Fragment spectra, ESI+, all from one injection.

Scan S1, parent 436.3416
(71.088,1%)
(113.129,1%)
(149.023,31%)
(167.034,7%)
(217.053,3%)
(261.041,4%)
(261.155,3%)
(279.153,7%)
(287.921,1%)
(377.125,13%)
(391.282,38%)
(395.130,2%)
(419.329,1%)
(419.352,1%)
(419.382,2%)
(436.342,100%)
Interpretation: Best ion formula, uncertain: C26H46NO4+. This spectrum alone may not be enough to confirm it. RT 2.5 min.
Fragment ions: 149.023 C8H5O3+ | 167.034 C8H7O4+ | 391.282 C24H39O4+ (C2H7N lost) | 436.342 precursor

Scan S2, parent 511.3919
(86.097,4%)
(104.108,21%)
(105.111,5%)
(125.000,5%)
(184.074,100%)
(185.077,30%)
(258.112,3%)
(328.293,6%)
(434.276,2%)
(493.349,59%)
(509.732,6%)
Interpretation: Ion C25H56N2O6P+, likely [M+NH4]+ of C25H52NO6P; structure open. Likely class: Glycerophospholipids. RT 1.9 min.
Fragment ions: 86.097 C5H12N+ | 104.108 C5H14NO+ | 125.000 C2H6O4P+ | 184.074 C5H15NO4P+

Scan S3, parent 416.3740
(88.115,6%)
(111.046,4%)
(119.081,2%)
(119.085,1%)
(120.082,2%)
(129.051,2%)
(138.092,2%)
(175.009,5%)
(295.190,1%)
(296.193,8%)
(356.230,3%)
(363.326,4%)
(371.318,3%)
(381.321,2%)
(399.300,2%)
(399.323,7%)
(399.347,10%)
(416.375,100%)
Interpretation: Precursor loses NH3 to 399.347, C2H7N to 371.318. Low-mass fragments fit 138.092 C8H12NO+, 119.085 C9H11+. RT 2.3 min.

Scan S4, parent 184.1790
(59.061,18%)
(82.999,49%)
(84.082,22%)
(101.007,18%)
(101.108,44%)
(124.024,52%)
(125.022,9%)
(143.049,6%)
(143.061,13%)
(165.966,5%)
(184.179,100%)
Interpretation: Unknown. RT 2.7 min.

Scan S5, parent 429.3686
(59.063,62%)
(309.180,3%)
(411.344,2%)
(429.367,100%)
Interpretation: Composition C24H49N2O4+; not identified further. Another ion of the same compound would help confirm this. RT 2.4 min.

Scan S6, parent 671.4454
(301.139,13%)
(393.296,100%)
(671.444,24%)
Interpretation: Best ion formula, uncertain: C38H64NaO8+. RT 2.4 min.
Fragment ions: 301.139 C16H22NaO4+ | 393.296 C22H42NaO4+ | 671.444 precursor

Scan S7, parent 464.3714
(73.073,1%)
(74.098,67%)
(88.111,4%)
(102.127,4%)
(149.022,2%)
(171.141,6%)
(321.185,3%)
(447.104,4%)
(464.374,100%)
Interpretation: Low-mass fragments fit 102.127 C6H16N+, 88.111 C5H14N+. RT 2.5 min.

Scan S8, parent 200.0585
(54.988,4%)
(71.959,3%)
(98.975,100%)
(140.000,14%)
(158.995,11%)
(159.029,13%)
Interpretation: Reads as calcium adduct ion (CaC7H14NO3+). RT 2.7 min.

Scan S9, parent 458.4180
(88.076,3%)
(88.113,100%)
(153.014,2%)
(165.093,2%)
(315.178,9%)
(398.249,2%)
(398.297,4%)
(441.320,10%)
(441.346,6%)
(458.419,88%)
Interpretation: Low-mass fragments fit 88.113 C5H14N+. Ranked ion formulas (unconfirmed): C27H56NO4+, score 0.30. RT 2.4 min.

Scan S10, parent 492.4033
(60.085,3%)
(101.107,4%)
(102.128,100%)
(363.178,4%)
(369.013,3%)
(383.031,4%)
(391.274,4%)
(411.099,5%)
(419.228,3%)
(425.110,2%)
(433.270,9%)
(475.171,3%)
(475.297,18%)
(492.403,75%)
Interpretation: Low-mass fragments fit 102.128 C6H16N+. Ranked ion formulas (unconfirmed): C30H54NO4+, score 0.10. RT 2.5 min.

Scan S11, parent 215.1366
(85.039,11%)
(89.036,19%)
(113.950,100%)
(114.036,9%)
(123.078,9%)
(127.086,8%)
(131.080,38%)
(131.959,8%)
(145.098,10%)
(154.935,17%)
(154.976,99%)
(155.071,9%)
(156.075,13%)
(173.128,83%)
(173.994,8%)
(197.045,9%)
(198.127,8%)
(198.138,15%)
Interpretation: Low-mass fragments fit 131.080 C5H11N2O2+, 85.039 C3H5N2O+. RT 2.3 min.

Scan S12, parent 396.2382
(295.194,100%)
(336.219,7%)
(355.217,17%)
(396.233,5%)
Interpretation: Ranked ion formulas (unconfirmed): C18H38NO6S+, score 0.10. RT 2.3 min.

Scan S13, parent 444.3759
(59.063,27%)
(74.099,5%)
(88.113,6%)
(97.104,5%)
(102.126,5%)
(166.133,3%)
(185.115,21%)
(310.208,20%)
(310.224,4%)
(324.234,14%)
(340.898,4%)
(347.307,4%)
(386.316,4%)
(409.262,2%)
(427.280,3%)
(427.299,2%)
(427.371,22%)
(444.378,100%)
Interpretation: Low-mass fragments fit 102.126 C6H16N+, 88.113 C5H14N+. RT 3.3 min.

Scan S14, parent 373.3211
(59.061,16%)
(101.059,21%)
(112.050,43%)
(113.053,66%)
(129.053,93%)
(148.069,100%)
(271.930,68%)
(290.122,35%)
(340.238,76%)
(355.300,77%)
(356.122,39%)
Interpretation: Best ion formula, uncertain: C22H43O4+. What was isolated is the M+2 isotope of that ion. RT 2.4 min.

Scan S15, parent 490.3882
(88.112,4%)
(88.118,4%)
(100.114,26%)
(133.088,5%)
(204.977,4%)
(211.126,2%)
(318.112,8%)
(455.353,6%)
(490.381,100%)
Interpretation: Precursor loses H2O + NH3 to 455.353. Low-mass fragments fit 88.112 C5H14N+. RT 2.4 min.

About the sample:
Run type: standard
Material: lipid standard mixture
Method: positive mode QTOF lipidomics
Dataset: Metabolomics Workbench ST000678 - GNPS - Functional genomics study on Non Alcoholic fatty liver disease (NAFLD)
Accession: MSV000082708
